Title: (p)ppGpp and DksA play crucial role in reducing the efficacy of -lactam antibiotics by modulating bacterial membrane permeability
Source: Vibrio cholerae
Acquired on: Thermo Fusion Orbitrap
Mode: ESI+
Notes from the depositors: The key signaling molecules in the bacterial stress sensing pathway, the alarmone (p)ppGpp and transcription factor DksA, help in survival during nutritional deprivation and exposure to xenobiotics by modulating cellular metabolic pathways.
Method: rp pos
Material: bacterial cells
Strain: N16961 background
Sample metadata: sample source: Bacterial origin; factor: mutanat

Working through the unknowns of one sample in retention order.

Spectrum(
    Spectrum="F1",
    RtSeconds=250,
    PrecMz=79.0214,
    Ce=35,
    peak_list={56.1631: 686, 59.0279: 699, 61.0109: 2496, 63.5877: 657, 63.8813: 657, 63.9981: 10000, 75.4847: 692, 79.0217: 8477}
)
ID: Ion C2H7OS+, likely [M+H]+ of C2H6OS; structure open. Confidence 0.77.
Annotated peaks: 61.0109 = C2H5S+ loss of H2O | 79.0217 = C2H7OS+ precursor
Possible structures for C2H6OS [M+H]+ (probability): 0.44 Dimethyl sulfoxide, C[S+](C)[O-] | 0.13 2-Mercaptoethanol, OCCS | 0.06 1-sulfanylethanol, CC(O)S | 0.37 not listed

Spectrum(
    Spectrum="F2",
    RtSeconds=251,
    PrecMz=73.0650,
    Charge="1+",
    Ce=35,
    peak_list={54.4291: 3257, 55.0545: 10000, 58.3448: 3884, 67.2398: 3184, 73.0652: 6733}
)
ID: Ion formula C4H9O+; adduct and structure open. This scan alone may not settle the call.

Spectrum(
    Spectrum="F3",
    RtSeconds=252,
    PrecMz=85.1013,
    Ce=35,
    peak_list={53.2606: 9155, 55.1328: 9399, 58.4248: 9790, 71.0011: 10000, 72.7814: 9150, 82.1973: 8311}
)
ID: Tentative composition C6H13+. This scan alone may not settle the call. Much of the strong signal is not assigned to this ion. The spectrum may be mixed.

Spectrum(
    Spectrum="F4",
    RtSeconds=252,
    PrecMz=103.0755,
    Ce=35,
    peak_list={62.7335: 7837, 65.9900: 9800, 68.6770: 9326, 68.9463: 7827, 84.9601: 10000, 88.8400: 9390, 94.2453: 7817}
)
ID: Ion C5H11O2+, likely [M+H]+ of C5H10O2; structure open. Much of the strong signal is not assigned to this ion.

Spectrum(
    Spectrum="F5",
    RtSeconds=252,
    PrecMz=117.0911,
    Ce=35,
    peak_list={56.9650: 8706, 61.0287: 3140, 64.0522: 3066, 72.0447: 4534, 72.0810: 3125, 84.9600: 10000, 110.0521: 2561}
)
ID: Ion C6H13O2+, likely [M+H]+ of C6H12O2; structure open. Much of the strong signal is not assigned to this ion. The spectrum may be mixed.

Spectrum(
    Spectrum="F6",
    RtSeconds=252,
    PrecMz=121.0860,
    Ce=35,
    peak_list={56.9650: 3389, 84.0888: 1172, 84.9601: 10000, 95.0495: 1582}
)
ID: Tentative composition C5H13O3+. Much of the strong signal is not assigned to this ion. The spectrum may be mixed.

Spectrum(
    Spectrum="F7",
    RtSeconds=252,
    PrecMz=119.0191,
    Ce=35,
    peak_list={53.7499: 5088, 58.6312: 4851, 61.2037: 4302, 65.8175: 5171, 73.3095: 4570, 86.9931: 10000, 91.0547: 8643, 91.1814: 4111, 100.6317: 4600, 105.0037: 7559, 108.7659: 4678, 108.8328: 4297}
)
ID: Reads as magnesium adduct ion (MgC2H7O4+). Confidence 0.75.

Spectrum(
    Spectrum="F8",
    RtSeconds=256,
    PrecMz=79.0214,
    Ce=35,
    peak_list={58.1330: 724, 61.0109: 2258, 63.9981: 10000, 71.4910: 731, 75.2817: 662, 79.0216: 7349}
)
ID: [M+H]+ of C2H6OS: Dimethyl sulfoxide, C[S+](C)[O-]. Confidence 0.90.
Annotated peaks: 61.0109 = C2H5S+ loss of H2O | 79.0216 = C2H7OS+ precursor
Possible structures for C2H6OS [M+H]+ (probability): 0.90 Dimethyl sulfoxide, C[S+](C)[O-] | 0.10 not listed

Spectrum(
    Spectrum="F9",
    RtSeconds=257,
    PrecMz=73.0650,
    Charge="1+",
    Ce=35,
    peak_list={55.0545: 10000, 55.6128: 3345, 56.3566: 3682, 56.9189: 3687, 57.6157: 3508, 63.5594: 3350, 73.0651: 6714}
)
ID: Ion formula C4H9O+; adduct and structure open.

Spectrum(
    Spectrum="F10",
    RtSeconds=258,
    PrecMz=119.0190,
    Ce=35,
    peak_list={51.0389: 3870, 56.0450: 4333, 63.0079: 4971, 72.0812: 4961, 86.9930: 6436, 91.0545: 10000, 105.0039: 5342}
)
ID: Reads as magnesium adduct ion (MgC2H7O4+). This scan alone may not settle the call. Confidence 0.73.

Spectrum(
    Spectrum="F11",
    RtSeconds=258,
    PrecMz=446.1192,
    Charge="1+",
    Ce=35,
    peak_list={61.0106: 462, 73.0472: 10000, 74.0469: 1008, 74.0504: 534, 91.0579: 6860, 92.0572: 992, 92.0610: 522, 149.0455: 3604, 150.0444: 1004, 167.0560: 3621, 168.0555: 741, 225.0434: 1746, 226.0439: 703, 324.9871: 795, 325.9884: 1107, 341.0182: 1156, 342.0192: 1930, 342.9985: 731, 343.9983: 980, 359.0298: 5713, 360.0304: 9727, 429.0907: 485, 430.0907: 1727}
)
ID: Likely siloxane background ion. Confidence 0.95.

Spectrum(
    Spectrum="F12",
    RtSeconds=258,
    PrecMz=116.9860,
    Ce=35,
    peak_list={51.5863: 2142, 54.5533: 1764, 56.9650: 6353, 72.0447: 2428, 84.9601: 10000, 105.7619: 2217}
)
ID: Likely inorganic or metal-containing ion. This scan alone may not settle the call. Confidence 0.78.

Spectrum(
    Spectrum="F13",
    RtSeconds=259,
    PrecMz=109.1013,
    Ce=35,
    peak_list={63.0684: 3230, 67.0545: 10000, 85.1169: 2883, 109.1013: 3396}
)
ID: Tentative composition C8H13+. May be an in-source fragment. Confidence 0.90.
Annotated peaks: 67.0545 = C5H7+ loss of C3H6 | 109.1013 = C8H13+ precursor

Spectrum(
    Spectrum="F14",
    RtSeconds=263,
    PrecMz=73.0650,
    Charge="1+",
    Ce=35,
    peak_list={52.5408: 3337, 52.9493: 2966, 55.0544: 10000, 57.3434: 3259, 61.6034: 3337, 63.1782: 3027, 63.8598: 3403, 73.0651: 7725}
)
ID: Ion formula C4H9O+; adduct and structure open. Much of the strong signal is not assigned to this ion.

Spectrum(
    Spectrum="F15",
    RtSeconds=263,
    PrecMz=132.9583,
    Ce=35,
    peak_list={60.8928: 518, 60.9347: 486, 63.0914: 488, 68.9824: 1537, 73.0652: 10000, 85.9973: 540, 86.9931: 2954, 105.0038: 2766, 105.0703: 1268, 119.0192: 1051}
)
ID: Unassigned. The spectrum may be mixed.

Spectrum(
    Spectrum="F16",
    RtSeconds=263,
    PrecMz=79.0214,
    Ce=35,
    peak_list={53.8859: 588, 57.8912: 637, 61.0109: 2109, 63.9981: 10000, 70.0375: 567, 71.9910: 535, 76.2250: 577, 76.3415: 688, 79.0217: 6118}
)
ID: Tentative composition C2H7OS+. Confidence 0.85.
Annotated peaks: 61.0109 = C2H5S+ loss of H2O | 79.0217 = C2H7OS+ precursor
Possible structures for C2H6OS [M+H]+ (probability): 0.07 Dimethyl sulfoxide, C[S+](C)[O-] | 0.04 2-Mercaptoethanol, OCCS | 0.89 not listed
